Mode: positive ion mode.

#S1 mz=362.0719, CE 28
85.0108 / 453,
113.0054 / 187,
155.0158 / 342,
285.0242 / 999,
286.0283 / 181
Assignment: Candidate ion formulas, none certain: C17H17ClN3O2S+ 0.59; C14H20NO6S2+ 0.37. If right, neutral C17H16ClN3O2S, [M+H]+. If C17H17ClN3O2S+: peaks explained: 285.0242 C15H10ClN2S+, 155.0158 C7H7O2S+, 113.0054 C5H5OS+, 85.0108 C4H5S+. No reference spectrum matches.

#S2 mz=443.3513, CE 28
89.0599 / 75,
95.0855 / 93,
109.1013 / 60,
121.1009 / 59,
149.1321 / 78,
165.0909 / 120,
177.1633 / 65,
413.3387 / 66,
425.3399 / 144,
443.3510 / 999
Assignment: Ion C29H47O3+, likely [M+H]+ of C29H46O3; structure open.
Assigned peaks: 95.0855 = C7H11+; 109.1013 = C8H13+; 121.1009 = C9H13+; 149.1321 = C11H17+; 165.0909 = C10H13O2+; 177.1633 = C13H21+; 425.3399 = C29H45O2+ (H2O lost); 443.3510 = C29H47O3+ (precursor)
Ranked candidates for C29H46O3 [M+H]+: 4beta-methylzymosterol-4alpha-carboxylate, CC(C)=CCCC(C)C1CCC2C3=C(CCC21C)C1(C)CCC(O)C(C)(C(=O)O)C1CC3: 0.14; CC1(C(=O)O)CCC2(C)CCC3C(=CCC4C3(C)CCC3C(C)(C)C(O)CCC34C)C2C1: 0.11; something else: 0.75

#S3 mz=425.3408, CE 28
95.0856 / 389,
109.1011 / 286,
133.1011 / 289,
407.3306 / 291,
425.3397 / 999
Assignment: Ion C29H45O2+, likely [M+H]+ of C29H44O2; structure open.
Assigned peaks: 95.0856 = C7H11+; 109.1011 = C8H13+; 133.1011 = C10H13+; 407.3306 = C29H43O+ (H2O lost); 425.3397 = C29H45O2+ (precursor)

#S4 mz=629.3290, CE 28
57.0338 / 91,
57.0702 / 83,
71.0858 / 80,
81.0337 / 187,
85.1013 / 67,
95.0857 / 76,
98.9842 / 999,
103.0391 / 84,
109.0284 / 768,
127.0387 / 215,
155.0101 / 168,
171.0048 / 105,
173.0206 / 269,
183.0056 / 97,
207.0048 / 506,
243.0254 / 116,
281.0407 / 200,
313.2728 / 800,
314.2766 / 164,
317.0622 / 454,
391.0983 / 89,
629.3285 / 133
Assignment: By mass alone: 127.0387 C6H7O3+, 109.0284 C6H5O2+, 103.0391 C4H7O3+, 95.0857 C7H11+, 85.1013 C6H13+, 81.0337 C5H5O+, 71.0858 C5H11+, 57.0702 C4H9+, 57.0338 C3H5O+. No confident formula. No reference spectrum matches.

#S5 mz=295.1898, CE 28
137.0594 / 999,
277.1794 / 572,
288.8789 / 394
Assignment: Ion C17H27O4+, likely [M+H]+ of C17H26O4; structure open.
Assigned peaks: 137.0594 = C8H9O2+; 277.1794 = C17H25O3+ (H2O lost)
Ranked candidates for C17H26O4 [M+H]+: 10-(4-hydroxy-3-methoxyphenyl)decanoic acid, COc1cc(CCCCCCCCCC(=O)O)ccc1O: 0.07; COc1cc(CCC(=O)CCCCCC(C)O)ccc1O (in silico): 0.03; something else: 0.90

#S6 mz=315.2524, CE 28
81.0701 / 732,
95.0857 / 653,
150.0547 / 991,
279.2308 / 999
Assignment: Tentatively the lipid FA 18:1;O2 (C18H34O4, [M+H]+).
Assigned peaks: 81.0701 = C6H9+; 95.0857 = C7H11+; 279.2308 = C18H31O2+ (2 H2O lost)

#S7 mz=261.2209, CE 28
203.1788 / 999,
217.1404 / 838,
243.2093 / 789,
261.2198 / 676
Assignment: Composition C18H29O+; not identified further. Another ion of the same compound would help confirm this.

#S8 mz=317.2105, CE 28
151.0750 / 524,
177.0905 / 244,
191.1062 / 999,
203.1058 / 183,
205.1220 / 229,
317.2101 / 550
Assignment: Ion C20H29O3+, likely [M+H]+ of C20H28O3; structure open.
Assigned peaks: 151.0750 = C9H11O2+; 177.0905 = C11H13O2+; 191.1062 = C12H15O2+; 203.1058 = C13H15O2+; 205.1220 = C13H17O2+; 317.2101 = C20H29O3+ (precursor)
Ranked candidates for C20H28O3 [M+H]+: 2-Methoxyestradiol-3-methylether, COc1cc2c(cc1OC)C1CCC3(C)C(O)CCC3C1CC2: 0.35; CCOc1cc2c(cc1O)CCC1C2CCC2(C)C(O)CCC12: 0.16; CCOc1cc2c(cc1O)C1CCC3(C)C(O)CCC3C1CC2: 0.05; something else: 0.44
